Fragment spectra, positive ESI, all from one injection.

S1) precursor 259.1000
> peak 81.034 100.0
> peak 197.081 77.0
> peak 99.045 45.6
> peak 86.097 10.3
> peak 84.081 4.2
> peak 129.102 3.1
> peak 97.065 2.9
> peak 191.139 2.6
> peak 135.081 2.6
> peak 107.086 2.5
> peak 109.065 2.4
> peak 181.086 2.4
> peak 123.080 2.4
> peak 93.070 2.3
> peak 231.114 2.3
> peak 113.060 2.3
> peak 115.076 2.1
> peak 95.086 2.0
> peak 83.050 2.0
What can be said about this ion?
By mass alone: 99.045 C5H7O2+, 81.034 C5H5O+. No formula scored well. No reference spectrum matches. Retention 160 s.

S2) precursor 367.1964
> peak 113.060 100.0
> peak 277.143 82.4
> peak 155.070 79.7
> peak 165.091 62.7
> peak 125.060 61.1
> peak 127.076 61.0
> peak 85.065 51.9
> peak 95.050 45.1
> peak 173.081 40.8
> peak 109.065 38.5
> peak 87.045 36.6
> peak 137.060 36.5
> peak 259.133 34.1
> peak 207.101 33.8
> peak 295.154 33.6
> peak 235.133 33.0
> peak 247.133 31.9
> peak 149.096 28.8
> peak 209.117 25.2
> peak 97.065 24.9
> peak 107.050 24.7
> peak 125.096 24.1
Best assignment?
By mass alone: 173.081 C8H13O4+, 155.070 C8H11O3+, 127.076 C7H11O2+, 125.096 C8H13O+, 125.060 C7H9O2+, 113.060 C6H9O2+, 109.065 C7H9O+, 107.050 C7H7O+, 97.065 C6H9O+, 95.050 C6H7O+, 87.045 C4H7O2+, 85.065 C5H9O+. No formula scored well. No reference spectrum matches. Retention 160 s.

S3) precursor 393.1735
> peak 393.172 100.0 [C15H30NaO10+ precursor]
> peak 261.131 32.2 [C10H22NaO6+]
> peak 375.114 4.5
> peak 129.102 2.7
> peak 329.113 2.6
> peak 84.081 2.1
> peak 357.104 2.0
> peak 311.101 1.9
> peak 120.081 1.5
> peak 217.105 1.4 [C8H18NaO5+]
> peak 86.097 1.3
> peak 375.154 1.2
> peak 216.088 1.1
> peak 327.096 1.0
> peak 99.044 1.0
> peak 84.045 0.9
> peak 104.107 0.9
> peak 347.122 0.9
> peak 376.147 0.8
> peak 331.127 0.8
> peak 257.091 0.7
> peak 123.081 0.7
What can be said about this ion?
C15H30NaO10+; most likely C15H30O10 as [M+Na]+. No structure assigned. Another ion of the same compound would help confirm this. Estimated probability 0.87. Retention 157 s.

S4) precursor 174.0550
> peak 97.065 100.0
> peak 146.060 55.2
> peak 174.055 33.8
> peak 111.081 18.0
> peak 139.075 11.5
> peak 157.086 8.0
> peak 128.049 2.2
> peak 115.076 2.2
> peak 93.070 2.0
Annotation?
The ion is C10H8NO2+. Some main peaks are unassigned, so the spectrum may be mixed. Retention 168 s.

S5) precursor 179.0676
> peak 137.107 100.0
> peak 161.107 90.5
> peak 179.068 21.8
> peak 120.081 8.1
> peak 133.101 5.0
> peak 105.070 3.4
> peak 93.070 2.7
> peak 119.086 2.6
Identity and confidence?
Ion formula probably C8H12NaO3+. This scan alone may not settle the call. Some main peaks are unassigned, so the spectrum may be mixed. Retention 166 s.

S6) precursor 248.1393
> peak 160.076 100.0 [C10H10NO+]
> peak 248.139 54.5 [C13H18N3O2+ precursor]
> peak 177.102 51.1 [C10H13N2O+]
> peak 159.092 25.4 [C10H11N2+]
> peak 219.113 13.2 [C12H15N2O2+]
> peak 201.102 11.7 [C12H13N2O+]
> peak 230.128 6.8 [C13H16N3O+]
> peak 213.113 4.7
> peak 132.081 3.6
> peak 231.114 3.5
> peak 195.102 3.4
> peak 155.070 3.4
> peak 111.081 2.9
> peak 213.076 2.9
> peak 139.075 2.8
> peak 153.091 2.4
> peak 109.065 2.3
> peak 97.065 2.1
> peak 107.086 2.1
> peak 167.107 2.1
What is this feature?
[M+H]+ of C13H17N3O2; best candidate, uncertain: 3-amino-N-[2-(5-hydroxy-1H-indol-3-yl)ethyl]propanamide, NCCC(=O)NCCc1c[nH]c2ccc(O)cc12. Likely class: Indoles and derivatives. Estimated probability 0.68. Retention 165 s.
Chance of each structure for C13H17N3O2 [M+H]+: 0.68 3-amino-N-[2-(5-hydroxy-1H-indol-3-yl)ethyl]propanamide, NCCC(=O)NCCc1c[nH]c2ccc(O)cc12; 0.32 none of these

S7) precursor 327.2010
> peak 89.060 100.0 [C4H9O2+]
> peak 133.086 59.1
> peak 327.201 16.8 [C14H31O8+ precursor]
> peak 177.112 9.2 [C8H17O4+]
> peak 194.118 6.6
> peak 309.143 6.6
> peak 86.097 5.9
> peak 310.131 5.2
> peak 84.081 5.1
> peak 124.076 5.1
> peak 309.105 4.8
> peak 87.044 4.7 [C4H7O2+]
> peak 265.083 3.5
> peak 123.081 3.4
> peak 180.088 3.3
> peak 97.065 3.1
> peak 181.091 3.0
> peak 263.090 3.0
> peak 292.120 3.0
> peak 281.150 2.9
> peak 173.096 2.8
> peak 217.087 2.8
What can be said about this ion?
Tentatively heptaethylene glycol, OCCOCCOCCOCCOCCOCCOCCO or a related isomer (C14H30O8, [M+H]+). Estimated probability 0.68. Retention 163 s.
Chance of each structure for C14H30O8 [M+H]+: 0.13 heptaethylene glycol, OCCOCCOCCOCCOCCOCCOCCO; 0.87 none of these

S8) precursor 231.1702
> peak 86.097 100.0 [C5H12N+]
> peak 132.102 98.7 [C6H14NO2+]
> peak 231.171 87.8 [C11H23N2O3+ precursor]
> peak 109.023 57.2
> peak 123.081 41.7
> peak 139.075 39.7 [C8H11O2+]
> peak 185.165 38.0 [C10H21N2O+]
> peak 107.086 17.8 [C8H11+]
> peak 155.070 17.7
> peak 111.081 15.8 [C7H11O+]
> peak 109.065 15.5 [C7H9O+]
> peak 153.091 14.8 [C9H13O2+]
> peak 93.070 13.6 [C7H9+]
> peak 202.123 13.0
> peak 135.081 12.5
> peak 97.065 12.0 [C6H9O+]
> peak 84.081 11.8 [C5H10N+]
> peak 129.102 9.4 [C6H13N2O+]
> peak 83.050 9.4 [C5H7O+]
> peak 95.050 9.3 [C6H7O+]
> peak 111.044 9.3 [C6H7O2+]
> peak 81.070 9.1 [C6H9+]
What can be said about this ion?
C11H23N2O3+; most likely C11H22N2O3 as [M+H]+. No structure assigned. Likely class: Carboxylic acids and derivatives. This scan alone may not settle the call. Estimated probability 0.92. Retention 158 s.

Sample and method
Source given for the study: environmental samples
Mass spectrometer: Q Exactive
Material: seawater dissolved organic matter
Extract: PPL solid-phase extraction
Data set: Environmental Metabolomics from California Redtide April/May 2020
